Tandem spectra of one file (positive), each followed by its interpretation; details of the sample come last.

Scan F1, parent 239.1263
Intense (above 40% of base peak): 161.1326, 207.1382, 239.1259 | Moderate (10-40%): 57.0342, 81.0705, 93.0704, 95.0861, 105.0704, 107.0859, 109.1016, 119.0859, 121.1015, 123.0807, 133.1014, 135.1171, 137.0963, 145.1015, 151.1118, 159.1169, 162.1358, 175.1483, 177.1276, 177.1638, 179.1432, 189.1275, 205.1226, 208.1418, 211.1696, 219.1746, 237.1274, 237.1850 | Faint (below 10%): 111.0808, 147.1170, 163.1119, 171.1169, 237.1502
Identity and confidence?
Ion formula probably C11H20NaO4+. Retention 9.0 min.

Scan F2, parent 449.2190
Intense (above 40% of base peak): 288.2900, 447.1996, 449.2152 [precursor] | Moderate (10-40%): 81.0706 [C6H9+], 83.0498 [C5H7O+], 85.0654 [C5H9O+], 93.0704 [C7H9+], 95.0861 [C7H11+], 102.0554, 107.0860 [C8H11+], 109.0652 [C7H9O+], 109.1015 [C8H13+], 121.1013 [C9H13+], 123.0808 [C8H11O+], 133.1014 [C10H13+], 137.0961 [C9H13O+], 145.1015 [C11H13+], 147.0806 [C10H11O+], 147.1170 [C11H15+], 163.0755 [C10H11O2+], 171.1171 [C13H15+], 175.1121 [C12H15O+], 241.1225 [C16H17O2+], 253.1223 [C17H17O2+], 267.1379 [C18H19O2+], 289.2937, 297.1126, 297.1482 [C19H21O3+], 313.1431 [C19H21O4+], 327.1593 [C20H23O4+], 331.1527, 339.1594 [C21H23O4+], 389.1950 [C22H29O6+ (loss of C2H4O2)], 399.1802 [C23H27O6+ (loss of CH6O2)], 417.1905 [C23H29O7+ (loss of CH4O)], 431.2058 [C24H31O7+ (loss of H2O)]
What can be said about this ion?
Ion formula probably C24H33O8+. Retention 9.1 min.

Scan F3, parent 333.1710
Intense (above 40% of base peak): 88.0763, 273.1487 [C17H21O3+ (loss of C2H4O2)], 333.1678 [precursor] | Moderate (10-40%): 107.0859 [C8H11+], 133.1014 [C10H13+], 145.1014 [C11H13+], 150.1126, 157.1013 [C12H13+], 159.1171 [C12H15+], 171.1170 [C13H15+], 173.0963 [C12H13O+], 185.0964 [C13H13O+], 185.1328 [C14H17+], 187.1120 [C13H15O+], 199.1121 [C14H15O+], 205.1226 [C13H17O2+], 213.0912 [C14H13O2+], 213.1277 [C15H17O+], 215.1070 [C14H15O2+], 227.1070 [C15H15O2+], 227.1431 [C16H19O+], 229.1225 [C15H17O2+], 241.0861, 241.1225 [C16H17O2+ (loss of C3H8O3)], 243.1381 [C16H19O2+ (loss of C3H6O3)], 255.1382 [C17H19O2+ (loss of C2H6O3)], 257.1179 [C16H17O3+ (loss of C3H8O2)], 257.1537 [C17H21O2+ (loss of C2H4O3)], 259.1334 [C16H19O3+ (loss of C3H6O2)], 270.2794, 273.1127 [C16H17O4+ (loss of C3H8O)], 275.1286 [C16H19O4+ (loss of C3H6O)], 301.1434 [C18H21O4+ (loss of CH4O)], 303.1593 [C18H23O4+ (loss of CH2O)], 315.1589 [C19H23O4+ (loss of H2O)], 331.1890
Identity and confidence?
The ion is C19H25O5+. Retention 9.0 min.

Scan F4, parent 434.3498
Intense (above 40% of base peak): 288.2899 [C17H38NO2+], 434.3503 [precursor] | Moderate (10-40%): 75.0448 [C3H7O2+], 153.0408, 289.2933 | Faint (below 10%): 136.0618 [C4H10NO4+], 270.2795 [C17H36NO+], 401.1590, 416.2829
Which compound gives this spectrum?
The ion is C23H48NO6+. This scan alone may not settle the call. Retention 9.0 min.

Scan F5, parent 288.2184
Intense (above 40% of base peak): 88.0763, 106.0867, 239.1643 [C14H23O3+ (loss of CH7NO)] | Moderate (10-40%): 57.0706 [C4H9+], 70.0658, 71.0863 [C5H11+], 85.1018 [C6H13+], 159.1169 [C12H15+], 177.1275 [C12H17O+], 209.1538 [C13H21O2+ (loss of C2H9NO2)], 211.1694 [C13H23O2+ (loss of C2H7NO2)] | Faint (below 10%): 67.0550 [C5H7+], 72.0710, 72.0735, 81.0705 [C6H9+], 93.0704 [C7H9+], 95.0860 [C7H11+], 102.0918, 111.0444 [C6H7O2+], 119.0859 [C9H11+], 121.1015 [C9H13+], 133.1014 [C10H13+], 135.1170 [C10H15+], 139.0753 [C8H11O2+], 145.1012 [C11H13+], 187.1117, 205.1223, 223.1332, 227.1066, 229.1222, 240.1679, 257.1171, 268.2636, 286.2746
Which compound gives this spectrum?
Ion formula probably C15H30NO4+. This scan alone may not settle the call. Retention 9.0 min.

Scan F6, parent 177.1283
Intense (above 40% of base peak): 177.1276 [precursor] | Moderate (10-40%): 81.0705 [C6H9+ (loss of C6H8O)], 93.0705 [C7H9+ (loss of C5H8O)], 117.0702 [C9H9+ (loss of C3H8O)], 119.0859 [C9H11+ (loss of C3H6O)], 121.1015 [C9H13+ (loss of C3H4O)], 131.0858 [C10H11+ (loss of C2H6O)], 133.1014 [C10H13+ (loss of C2H4O)], 149.0235, 149.0963 [C10H13O+ (loss of C2H4)], 159.1170 [C12H15+ (loss of H2O)], 175.1120 | Faint (below 10%): 67.0550 [C5H7+], 79.0549 [C6H7+ (loss of C6H10O)], 91.0548 [C7H7+ (loss of C5H10O)], 95.0497 [C6H7O+ (loss of C6H10)], 95.0861 [C7H11+ (loss of C5H6O)], 99.0810 [C6H11O+ (loss of C6H6)], 105.0703 [C8H9+ (loss of C4H8O)], 107.0860 [C8H11+ (loss of C4H6O)], 109.0653 [C7H9O+ (loss of C5H8)], 121.0651 [C8H9O+ (loss of C4H8)], 133.0650 [C9H9O+ (loss of C3H8)], 135.0807 [C9H11O+ (loss of C3H6)], 135.1170 [C10H15+ (loss of C2H2O)], 137.0963 [C9H13O+ (loss of C3H4)], 145.0649, 147.0807 [C10H11O+ (loss of C2H6)], 147.1171 [C11H15+ (loss of CH2O)], 149.0600, 149.1327 [C11H17+ (loss of CO)], 157.1014, 159.0807, 161.1325, 175.0756, 175.1483
Best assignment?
The ion is C12H17O+. Retention 9.0 min.

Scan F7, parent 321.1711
Intense (above 40% of base peak): 81.0705 [C6H9+], 109.0652 [C7H9O+], 229.1226 [C15H17O2+ (loss of C3H8O3)], 261.1484 [C16H21O3+ (loss of C2H4O2)], 273.1851, 286.2742, 289.1435 [C17H21O4+ (loss of CH4O)], 321.1689 [precursor] | Moderate (10-40%): 95.0861 [C7H11+], 105.0704 [C8H9+], 107.0860 [C8H11+], 119.0859 [C9H11+], 121.1015 [C9H13+], 131.0858 [C10H11+], 133.1014 [C10H13+], 145.1014 [C11H13+], 149.0963 [C10H13O+], 157.1013 [C12H13+], 159.0806 [C11H11O+], 159.1169 [C12H15+], 161.0963 [C11H13O+], 171.1170 [C13H15+], 173.0963 [C12H13O+], 173.1327 [C13H17+], 187.1119 [C13H15O+], 189.0912 [C12H13O2+], 201.0912 [C13H13O2+], 201.1277 [C14H17O+], 203.1069 [C13H15O2+], 217.1226 [C14H17O2+], 243.1382 [C16H19O2+ (loss of C2H6O3)], 247.1329 [C15H19O3+ (loss of C3H6O2)], 261.1121 [C15H17O4+ (loss of C3H8O)], 289.1798, 291.1955, 303.1587 [C18H23O4+ (loss of H2O)]
What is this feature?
Ion C18H25O5+, likely [M+H]+ of C18H24O5; structure open. Retention 9.0 min.

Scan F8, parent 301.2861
Intense (above 40% of base peak): 240.2323 [C15H30NO+ (loss of C2H7NO)] | Moderate (10-40%): 241.2357, 301.2851 [precursor] | Faint (below 10%): 199.1121, 201.0912, 213.1276, 227.1069, 241.0862, 241.1225, 243.1018, 243.1383, 269.1172
Which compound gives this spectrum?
Ion C17H37N2O2+, likely [M+H]+ of C17H36N2O2; structure open. Retention 8.9 min.
Structure candidates, most likely first: lauramidopropyl dimethylamine oxide, CCCCCCCCCCCC(=O)NCCC[N+](C)(C)[O-] as [M+H]+: 0.38; N-[3-(2-hydroxyethylamino)propyl]dodecanamide, CCCCCCCCCCCC(=O)NCCCNCCO as [M+H]+: 0.06; 3-(dodecanoylamino)propyl-hydroxy-dimethylazanium, CCCCCCCCCCCC(=O)NCCC[N+](C)(C)O as [M]+: 0.06; N-[3-(1-hydroxyethylamino)propyl]dodecanamide, CCCCCCCCCCCC(=O)NCCCNC(C)O as [M+H]+: 0.05; none of these: 0.45

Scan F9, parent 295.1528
Intense (above 40% of base peak): 295.1517 [precursor] | Faint (below 10%): 81.0705 [C6H9+], 93.0705 [C7H9+], 95.0861 [C7H11+], 107.0860 [C8H11+], 109.1016 [C8H13+], 119.0858 [C9H11+], 121.1015 [C9H13+], 123.0807 [C8H11O+], 125.0966 [C8H13O+], 131.0857 [C10H11+], 133.1012 [C10H13+], 145.1011 [C11H13+], 147.1173 [C11H15+], 149.0964 [C10H13O+], 157.1015 [C12H13+], 159.1169 [C12H15+], 163.1119 [C11H15O+], 173.0963 [C12H13O+], 175.1121 [C12H15O+], 191.1071 [C12H15O2+], 203.1069 [C13H15O2+ (loss of CH9NaO3)], 205.1226 [C13H17O2+ (loss of CH7NaO3)], 217.1226 [C14H17O2+ (loss of H7NaO3)], 221.1177 [C13H17O3+ (loss of CH7NaO2)], 235.1120, 235.1329 [C14H19O3+ (loss of H5NaO2)], 235.1481, 237.1275, 263.1282, 263.1641, 267.1381, 277.2166, 293.1389, 293.1537, 293.1739
Best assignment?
Ion C14H24NaO5+, likely [M+Na]+ of C14H24O5; structure open. Another ion of the same compound would help confirm this. Retention 8.9 min.

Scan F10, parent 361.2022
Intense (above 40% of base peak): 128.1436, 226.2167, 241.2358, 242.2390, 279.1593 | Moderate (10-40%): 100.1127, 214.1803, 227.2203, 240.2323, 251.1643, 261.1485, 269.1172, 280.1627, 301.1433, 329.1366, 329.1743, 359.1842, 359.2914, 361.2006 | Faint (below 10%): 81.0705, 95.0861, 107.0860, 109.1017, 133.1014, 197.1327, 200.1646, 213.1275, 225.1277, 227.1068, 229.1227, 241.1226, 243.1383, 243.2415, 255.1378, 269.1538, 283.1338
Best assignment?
Ion formula probably C21H29O5+. Some main peaks are unassigned, so the spectrum may be mixed. Retention 9.1 min.

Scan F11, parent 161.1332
Intense (above 40% of base peak): 161.1326 [precursor] | Moderate (10-40%): 91.0548 [C7H7+ (loss of C5H10)], 105.0703 [C8H9+ (loss of C4H8)], 119.0859 [C9H11+ (loss of C3H6)], 133.1014 [C10H13+ (loss of C2H4)], 159.1170 | Faint (below 10%): 55.0549 [C4H7+], 67.0550 [C5H7+ (loss of C7H10)], 69.0706 [C5H9+ (loss of C7H8)], 79.0549 [C6H7+ (loss of C6H10)], 81.0705 [C6H9+ (loss of C6H8)], 93.0704 [C7H9+ (loss of C5H8)], 95.0860 [C7H11+ (loss of C5H6)], 105.0340, 106.0737, 107.0860 [C8H11+ (loss of C4H6)], 117.0702 [C9H9+ (loss of C3H8)], 118.0736, 120.0893, 121.1015 [C9H13+ (loss of C3H4)], 131.0857 [C10H11+ (loss of C2H6)], 132.0888, 133.0650, 134.1046, 135.0806, 143.0856, 145.1015 [C11H13+ (loss of CH4)], 159.0806
Which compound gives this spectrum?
The ion is C12H17+. Retention 9.0 min.

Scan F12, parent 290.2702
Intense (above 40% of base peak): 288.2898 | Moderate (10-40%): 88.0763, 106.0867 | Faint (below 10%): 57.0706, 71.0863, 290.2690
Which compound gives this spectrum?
The ion is C16H36NO3+. Some main peaks are unassigned, so the spectrum may be mixed. Retention 9.0 min.

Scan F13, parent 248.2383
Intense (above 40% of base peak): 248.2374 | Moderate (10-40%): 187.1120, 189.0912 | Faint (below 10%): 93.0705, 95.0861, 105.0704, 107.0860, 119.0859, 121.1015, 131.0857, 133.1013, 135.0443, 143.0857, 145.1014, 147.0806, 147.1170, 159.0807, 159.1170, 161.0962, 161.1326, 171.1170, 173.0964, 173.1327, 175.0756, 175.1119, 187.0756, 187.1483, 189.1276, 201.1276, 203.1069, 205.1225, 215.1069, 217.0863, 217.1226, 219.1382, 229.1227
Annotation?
By mass alone: 161.1326 C12H17+, 147.1170 C11H15+, 133.1013 C10H13+, 121.1015 C9H13+, 119.0859 C9H11+, 107.0860 C8H11+, 105.0704 C8H9+, 95.0861 C7H11+, 93.0705 C7H9+. No confident formula. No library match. Retention 8.9 min.

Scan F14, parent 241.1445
Intense (above 40% of base peak): 111.0444 [C6H7O2+], 153.1275 [C10H17O+ (loss of C3H4O3)], 163.1119 [C11H15O+ (loss of C2H6O3)], 181.1225 [C11H17O2+ (loss of C2H4O2)], 191.1068 [C12H15O2+ (loss of CH6O2)], 209.1175 [C12H17O3+ (loss of CH4O)], 227.1279 [C12H19O4+ (loss of CH2)] | Moderate (10-40%): 57.0706 [C4H9+], 67.0550 [C5H7+], 81.0705 [C6H9+], 83.0497 [C5H7O+], 95.0861 [C7H11+], 109.1017 [C8H13+], 111.0809 [C7H11O+], 115.0393 [C5H7O3+], 121.1015 [C9H13+], 135.1170 [C10H15+], 145.1014 [C11H13+ (loss of C2H8O4)], 147.1171 [C11H15+ (loss of C2H6O4)], 149.0963 [C10H13O+ (loss of C3H8O3)], 173.0964 [C12H13O+ (loss of CH8O3)], 182.1259, 183.1746, 192.1101, 239.1642 | Faint (below 10%): 71.0861 [C5H11+], 93.0705 [C7H9+], 97.0653 [C6H9O+], 107.0861 [C8H11+], 119.0858 [C9H11+], 131.0857 [C10H11+], 164.1154, 210.1210, 213.1279, 239.1281, 241.1437 [precursor]
What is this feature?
Ion C13H21O4+, likely [M+H]+ of C13H20O4; structure open. Retention 8.9 min.
Structure candidates for C13H20O4 [M+H]+, most likely first: methyl 7-(3-hydroxy-5-oxocyclopenten-1-yl)heptanoate, COC(=O)CCCCCCC1=CC(O)CC1=O: 0.09; methyl 7-(2,5-dioxocyclopentyl)heptanoate, COC(=O)CCCCCCC1C(=O)CCC1=O: 0.09; methyl 7-(2-methyl-5-oxo-2H-furan-4-yl)heptanoate, COC(=O)CCCCCCC1=CC(C)OC1=O: 0.04; methyl 7-(4-hydroxy-5-oxocyclopenten-1-yl)heptanoate, COC(=O)CCCCCCC1=CCC(O)C1=O: 0.04; none of these: 0.74

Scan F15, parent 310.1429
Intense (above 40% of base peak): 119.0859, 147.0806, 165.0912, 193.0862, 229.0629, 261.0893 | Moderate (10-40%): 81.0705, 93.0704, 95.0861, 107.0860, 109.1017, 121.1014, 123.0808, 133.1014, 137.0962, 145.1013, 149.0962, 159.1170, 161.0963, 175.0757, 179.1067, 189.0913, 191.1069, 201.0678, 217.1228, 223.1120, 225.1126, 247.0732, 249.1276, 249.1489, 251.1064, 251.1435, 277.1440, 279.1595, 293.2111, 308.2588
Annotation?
Likely calcium adduct ion: CaC13H27O4Na+. Retention 9.0 min.

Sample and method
Listed for the study as a whole: Synechococcus, environmental samples
Instrument: Q Exactive HF-X
Study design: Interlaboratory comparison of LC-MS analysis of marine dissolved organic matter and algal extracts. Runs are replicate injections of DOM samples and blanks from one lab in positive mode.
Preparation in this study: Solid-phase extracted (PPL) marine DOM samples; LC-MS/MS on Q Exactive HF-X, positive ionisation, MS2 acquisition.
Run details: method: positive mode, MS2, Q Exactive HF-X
Study: DOM Interlab-LCMS 2021 - lab 18
Keywords: DOM, Interlab LCMS
